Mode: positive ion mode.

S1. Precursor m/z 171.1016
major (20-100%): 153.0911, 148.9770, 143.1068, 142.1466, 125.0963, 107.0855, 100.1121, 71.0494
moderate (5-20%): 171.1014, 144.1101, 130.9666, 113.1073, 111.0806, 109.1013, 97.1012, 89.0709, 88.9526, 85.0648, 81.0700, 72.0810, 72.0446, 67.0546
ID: Likely formula C9H14O3 ([M+H]+, ion C9H15O3+). Confidence 0.93. Eluted at 156 s.
Fragment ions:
  171.1014 = C9H15O3+ (precursor)
  153.0911 = C9H13O2+ loss of H2O
  143.1068 = C8H15O2+ loss of CO
  125.0963 = C8H13O+ loss of CH2O2
  111.0806 = C7H11O+ loss of C2H4O2
  109.1013 = C8H13+ loss of CH2O3
  107.0855 = C8H11+ loss of CH2O2 + H2O
  97.1012 = C7H13+ loss of C2H2O3
  85.0648 = C5H9O+ loss of C4H6O2
  81.0700 = C6H9+ loss of C3H6O3
  71.0494 = C4H7O+ loss of C5H8O2
  67.0546 = C5H7+ loss of C4H8O3

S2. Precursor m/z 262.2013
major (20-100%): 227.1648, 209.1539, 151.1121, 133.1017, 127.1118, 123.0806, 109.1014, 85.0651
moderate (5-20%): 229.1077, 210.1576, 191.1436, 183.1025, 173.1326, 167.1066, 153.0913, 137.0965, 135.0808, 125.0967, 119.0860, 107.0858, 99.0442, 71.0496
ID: Likely formula C13H24O4 ([M+NH4]+, ion C13H28NO4+). Confidence 0.87. Eluted at 157 s.
Fragment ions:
  227.1648 = C13H23O3+ loss of H2O + NH3
  209.1539 = C13H21O2+ loss of 2 H2O + NH3
  191.1436 = C13H19O+ loss of H9NO3
  173.1326 = C13H17+ loss of H11NO4
  167.1066 = C10H15O2+ loss of C3H13NO2
  151.1121 = C10H15O+ loss of C3H13NO3
  137.0965 = C9H13O+ loss of C4H15NO3
  135.0808 = C9H11O+ loss of C4H17NO3
  133.1017 = C10H13+ loss of C3H15NO4
  127.1118 = C8H15O+ loss of C5H13NO3
  125.0967 = C8H13O+ loss of C5H15NO3
  123.0806 = C8H11O+ loss of C5H17NO3
  119.0860 = C9H11+ loss of C4H17NO4
  109.1014 = C8H13+ loss of C5H15NO4
  107.0858 = C8H11+ loss of C5H17NO4
  99.0442 = C5H7O2+ loss of C8H21NO2
  85.0651 = C5H9O+ loss of C8H19NO3
  71.0496 = C4H7O+ loss of C9H21NO3

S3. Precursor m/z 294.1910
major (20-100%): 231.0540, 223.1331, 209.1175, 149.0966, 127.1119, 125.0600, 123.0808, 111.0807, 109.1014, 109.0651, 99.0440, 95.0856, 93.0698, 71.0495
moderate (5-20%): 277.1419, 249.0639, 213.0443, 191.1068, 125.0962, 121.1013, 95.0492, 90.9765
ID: Ion formula probably C13H28NO6+. Confidence 0.61. Eluted at 157 s.
Fragment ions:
  223.1331 = C13H19O3+ loss of H9NO3
  209.1175 = C12H17O3+ loss of CH11NO3
  191.1068 = C12H15O2+ loss of CH13NO4
  149.0966 = C10H13O+ loss of C3H15NO5
  127.1119 = C8H15O+ loss of C5H13NO5
  125.0962 = C8H13O+ loss of C5H15NO5
  125.0600 = C7H9O2+ loss of C6H19NO4
  123.0808 = C8H11O+ loss of C5H17NO5
  121.1013 = C9H13+ loss of C4H15NO6
  111.0807 = C7H11O+ loss of C6H17NO5
  109.1014 = C8H13+ loss of C5H15NO6
  109.0651 = C7H9O+ loss of C6H19NO5
  99.0440 = C5H7O2+ loss of C8H21NO4
  95.0856 = C7H11+ loss of C6H17NO6
  95.0492 = C6H7O+ loss of C7H21NO5
  93.0698 = C7H9+
  71.0495 = C4H7O+

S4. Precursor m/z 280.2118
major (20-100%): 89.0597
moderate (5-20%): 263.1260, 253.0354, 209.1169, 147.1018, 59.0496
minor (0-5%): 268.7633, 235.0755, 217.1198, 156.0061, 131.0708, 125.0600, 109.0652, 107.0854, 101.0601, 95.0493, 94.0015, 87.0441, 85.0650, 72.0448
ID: Ion formula probably C13H30NO5+. Confidence 0.51. Eluted at 158 s.
Fragment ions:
  147.1018 = C7H15O3+ loss of C6H15NO2
  131.0708 = C6H11O3+ loss of C7H19NO2
  101.0601 = C5H9O2+ loss of C8H21NO3
  89.0597 = C4H9O2+ loss of C9H21NO3
  87.0441 = C4H7O2+ loss of C9H23NO3
  85.0650 = C5H9O+ loss of C8H21NO4
  59.0496 = C3H7O+

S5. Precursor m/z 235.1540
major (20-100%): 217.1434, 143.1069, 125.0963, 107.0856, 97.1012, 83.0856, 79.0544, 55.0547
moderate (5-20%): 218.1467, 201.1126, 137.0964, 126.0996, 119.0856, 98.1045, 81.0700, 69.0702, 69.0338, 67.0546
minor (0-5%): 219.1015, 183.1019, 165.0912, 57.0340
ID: A weak lead: MG 8:0;O, C11H22O5, [M+H]+. Confidence 0.76. Eluted at 158 s.
Fragment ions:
  217.1434 = C11H21O4+ loss of H2O
  201.1126 = C10H17O4+ loss of CH6O
  183.1019 = C10H15O3+ loss of CH8O2
  143.1069 = C8H15O2+ loss of C3H8O3
  137.0964 = C9H13O+ loss of C2H10O4
  125.0963 = C8H13O+ loss of C3H10O4
  119.0856 = C9H11+ loss of C2H12O5
  107.0856 = C8H11+ loss of C3H12O5
  97.1012 = C7H13+ loss of C4H10O5
  83.0856 = C6H11+ loss of C5H12O5
  81.0700 = C6H9+ loss of C5H14O5
  79.0544 = C6H7+ loss of C5H16O5
  69.0702 = C5H9+ loss of C6H14O5
  69.0338 = C4H5O+ loss of C7H18O4
  67.0546 = C5H7+ loss of C6H16O5
  57.0340 = C3H5O+ loss of C8H18O4
  55.0547 = C4H7+ loss of C7H16O5

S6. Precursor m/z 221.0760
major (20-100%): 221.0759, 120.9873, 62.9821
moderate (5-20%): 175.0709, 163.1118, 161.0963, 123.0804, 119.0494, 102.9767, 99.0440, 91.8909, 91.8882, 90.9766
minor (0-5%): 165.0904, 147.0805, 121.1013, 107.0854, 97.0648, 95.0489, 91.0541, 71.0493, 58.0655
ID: Losses from the precursor: CH2O2 to 175.0709. Fragments with one fitting formula: 121.1013 C9H13+, 107.0854 C8H11+, 95.0489 C6H7O+, 91.0541 C7H7+, 58.0655 C3H8N+. No formula scored well. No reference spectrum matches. Eluted at 159 s.

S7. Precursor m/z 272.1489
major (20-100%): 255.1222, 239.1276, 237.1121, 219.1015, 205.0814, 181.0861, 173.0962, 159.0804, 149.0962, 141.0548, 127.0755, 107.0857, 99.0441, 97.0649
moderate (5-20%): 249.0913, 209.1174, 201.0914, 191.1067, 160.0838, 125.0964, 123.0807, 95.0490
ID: Likely formula C13H18O5 ([M+NH4]+, ion C13H22NO5+). Confidence 0.74. Eluted at 161 s.
Fragment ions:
  255.1222 = C13H19O5+ loss of NH3
  237.1121 = C13H17O4+ loss of H2O + NH3
  219.1015 = C13H15O3+ loss of 2 H2O + NH3
  209.1174 = C12H17O3+ loss of CH5NO2
  201.0914 = C13H13O2+ loss of H9NO3
  191.1067 = C12H15O2+ loss of CH7NO3
  181.0861 = C10H13O3+ loss of C3H9NO2
  173.0962 = C12H13O+ loss of CH9NO4
  159.0804 = C11H11O+ loss of C2H11NO4
  149.0962 = C10H13O+ loss of C3H9NO4
  141.0548 = C7H9O3+ loss of C6H13NO2
  127.0755 = C7H11O2+ loss of C6H11NO3
  125.0964 = C8H13O+ loss of C5H9NO4
  123.0807 = C8H11O+ loss of C5H11NO4
  107.0857 = C8H11+ loss of C5H11NO5
  99.0441 = C5H7O2+ loss of C8H15NO3
  97.0649 = C6H9O+ loss of C7H13NO4
  95.0490 = C6H7O+ loss of C7H15NO4

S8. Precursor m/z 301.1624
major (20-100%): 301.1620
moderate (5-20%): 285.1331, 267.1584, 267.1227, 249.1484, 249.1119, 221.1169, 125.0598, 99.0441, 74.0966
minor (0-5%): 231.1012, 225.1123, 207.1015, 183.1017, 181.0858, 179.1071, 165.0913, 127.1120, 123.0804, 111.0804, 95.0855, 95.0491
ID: Ion formula probably C13H26NaO6+. This ion alone may not settle the call. Confidence 0.65. Eluted at 161 s.
Fragment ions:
  301.1620 = C13H26NaO6+ (precursor)
  183.1017 = C10H15O3+ loss of C3H11NaO3
  181.0858 = C10H13O3+ loss of C3H13NaO3
  179.1071 = C11H15O2+ loss of C2H11NaO4
  165.0913 = C10H13O2+ loss of C3H13NaO4
  127.1120 = C8H15O+ loss of C5H11NaO5
  125.0598 = C7H9O2+ loss of C6H17NaO4
  123.0804 = C8H11O+ loss of C5H15NaO5
  111.0804 = C7H11O+ loss of C6H15NaO5
  99.0441 = C5H7O2+
  95.0855 = C7H11+
  95.0491 = C6H7O+

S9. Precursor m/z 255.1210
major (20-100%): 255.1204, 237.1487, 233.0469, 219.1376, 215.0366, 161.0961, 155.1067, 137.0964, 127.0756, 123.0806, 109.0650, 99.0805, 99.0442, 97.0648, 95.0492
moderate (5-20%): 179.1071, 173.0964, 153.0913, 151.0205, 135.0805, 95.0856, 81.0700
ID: Fragments with one fitting formula: 155.1067 C9H15O2+, 153.0913 C9H13O2+, 135.0805 C9H11O+, 127.0756 C7H11O2+, 123.0806 C8H11O+, 109.0650 C7H9O+, 99.0805 C6H11O+, 99.0442 C5H7O2+, 97.0648 C6H9O+, 95.0856 C7H11+, 95.0492 C6H7O+, 81.0700 C6H9+. No formula scored well. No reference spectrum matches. Eluted at 162 s.

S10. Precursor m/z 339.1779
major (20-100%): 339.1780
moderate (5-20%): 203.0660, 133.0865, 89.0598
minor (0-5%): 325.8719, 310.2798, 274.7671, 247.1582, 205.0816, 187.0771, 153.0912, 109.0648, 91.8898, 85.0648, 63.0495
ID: Fragments with one fitting formula: 153.0912 C9H13O2+, 133.0865 C6H13O3+, 109.0648 C7H9O+, 89.0598 C4H9O2+, 85.0648 C5H9O+. No formula scored well. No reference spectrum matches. Eluted at 163 s.

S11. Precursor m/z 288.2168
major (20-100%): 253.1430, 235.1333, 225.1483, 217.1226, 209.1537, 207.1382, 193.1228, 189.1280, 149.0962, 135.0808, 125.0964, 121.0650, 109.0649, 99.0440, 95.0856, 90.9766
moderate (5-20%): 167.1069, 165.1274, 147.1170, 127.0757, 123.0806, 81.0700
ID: Ion formula probably C15H30NO4+. Confidence 0.65. Eluted at 164 s.
Fragment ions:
  225.1483 = C13H21O3+ loss of C2H9NO
  209.1537 = C13H21O2+ loss of C2H9NO2
  207.1382 = C13H19O2+ loss of C2H11NO2
  193.1228 = C12H17O2+ loss of C3H13NO2
  189.1280 = C13H17O+ loss of C2H13NO3
  149.0962 = C10H13O+ loss of C5H17NO3
  147.1170 = C11H15+ loss of C4H15NO4
  135.0808 = C9H11O+ loss of C6H19NO3
  127.0757 = C7H11O2+ loss of C8H19NO2
  125.0964 = C8H13O+ loss of C7H17NO3
  123.0806 = C8H11O+ loss of C7H19NO3
  121.0650 = C8H9O+ loss of C7H21NO3
  109.0649 = C7H9O+ loss of C8H21NO3
  99.0440 = C5H7O2+ loss of C10H23NO2
  95.0856 = C7H11+ loss of C8H19NO4
  81.0700 = C6H9+

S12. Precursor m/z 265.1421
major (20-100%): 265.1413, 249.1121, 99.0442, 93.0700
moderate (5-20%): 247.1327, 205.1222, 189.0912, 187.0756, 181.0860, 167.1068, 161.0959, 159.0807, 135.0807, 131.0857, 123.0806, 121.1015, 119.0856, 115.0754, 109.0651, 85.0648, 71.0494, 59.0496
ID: Losses from the precursor: H2O to 247.1327, C2H4O2 to 205.1222, C6H10O4 to 119.0856. Fragments with one fitting formula: 167.1068 C10H15O2+, 135.0807 C9H11O+, 131.0857 C10H11+, 123.0806 C8H11O+, 121.1015 C9H13+, 119.0856 C9H11+, 115.0754 C6H11O2+, 109.0651 C7H9O+, 99.0442 C5H7O2+, 93.0700 C7H9+, 85.0648 C5H9O+, 71.0494 C4H7O+, 59.0496 C3H7O+. No formula scored well. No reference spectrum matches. Eluted at 165 s.

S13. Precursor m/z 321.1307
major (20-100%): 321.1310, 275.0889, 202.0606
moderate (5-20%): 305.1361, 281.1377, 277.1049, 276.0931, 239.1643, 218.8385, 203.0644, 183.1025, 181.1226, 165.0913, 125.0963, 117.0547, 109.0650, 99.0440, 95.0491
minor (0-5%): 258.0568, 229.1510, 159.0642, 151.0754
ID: Likely formula C15H22O6 ([M+Na]+, ion C15H22NaO6+). Confidence 0.70. Eluted at 165 s.
Fragment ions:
  321.1310 = C15H22NaO6+ (precursor)
  281.1377 = C15H21O5+ loss of HNaO
  277.1049 = C13H18NaO5+ loss of C2H4O
  275.0889 = C13H16NaO5+ loss of C2H6O
  202.0606 = C10H11NaO3+•
  183.1025 = C10H15O3+ loss of C5H7NaO3
  181.1226 = C11H17O2+ loss of C4H5NaO4
  165.0913 = C10H13O2+ loss of C5H9NaO4
  151.0754 = C9H11O2+ loss of C6H11NaO4
  125.0963 = C8H13O+ loss of C7H9NaO5
  117.0547 = C5H9O3+
  109.0650 = C7H9O+
  99.0440 = C5H7O2+
  95.0491 = C6H7O+

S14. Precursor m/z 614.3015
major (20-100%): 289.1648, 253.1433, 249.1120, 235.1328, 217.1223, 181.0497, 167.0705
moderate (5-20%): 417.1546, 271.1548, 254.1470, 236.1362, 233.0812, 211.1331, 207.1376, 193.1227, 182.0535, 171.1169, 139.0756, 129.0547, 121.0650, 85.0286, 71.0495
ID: [M+NH4]+ of C26H44O15; a weak lead is CC(CC=CCC(C)C(CC(=O)O)OC1OC(COC2OC(C)C(O)C(O)C2O)C(O)C(O)C1O)C(O)CC(=O)O or something close to it. Confidence 0.50. Eluted at 165 s.
Fragment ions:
  289.1648 = C14H25O6+
  271.1548 = C14H23O5+
  253.1433 = C14H21O4+
  249.1120 = C14H17O4+
  235.1328 = C14H19O3+
  233.0812 = C13H13O4+
  217.1223 = C14H17O2+
  211.1331 = C12H19O3+
  207.1376 = C13H19O2+
  193.1227 = C12H17O2+
  181.0497 = C9H9O4+
  171.1169 = C13H15+
  167.0705 = C9H11O3+
  139.0756 = C8H11O2+
  129.0547 = C6H9O3+
  121.0650 = C8H9O+
  85.0286 = C4H5O2+
  71.0495 = C4H7O+
Possible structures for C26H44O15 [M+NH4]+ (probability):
  CC(CC=CCC(C)C(CC(=O)O)OC1OC(COC2OC(C)C(O)C(O)C2O)C(O)C(O)C1O)C(O)CC(=O)O, p=11%
  not listed, p=89%

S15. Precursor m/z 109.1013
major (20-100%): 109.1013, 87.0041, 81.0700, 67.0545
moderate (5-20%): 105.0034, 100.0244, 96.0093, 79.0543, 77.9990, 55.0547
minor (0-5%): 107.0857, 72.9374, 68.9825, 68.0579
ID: Composition C8H13+; not identified further. This ion alone may not settle the call. Eluted at 169 s.

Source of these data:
Sample origin: Homo sapiens
MS platform: Q Exactive
Study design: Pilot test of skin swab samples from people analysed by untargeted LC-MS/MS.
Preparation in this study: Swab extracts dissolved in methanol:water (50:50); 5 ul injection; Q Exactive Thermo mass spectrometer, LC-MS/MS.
Method: Q Exactive, LC-MS/MS
Material: skin swab
Extract: methanol:water (50:50)
Title: CMI Loreal pilot swab samples test
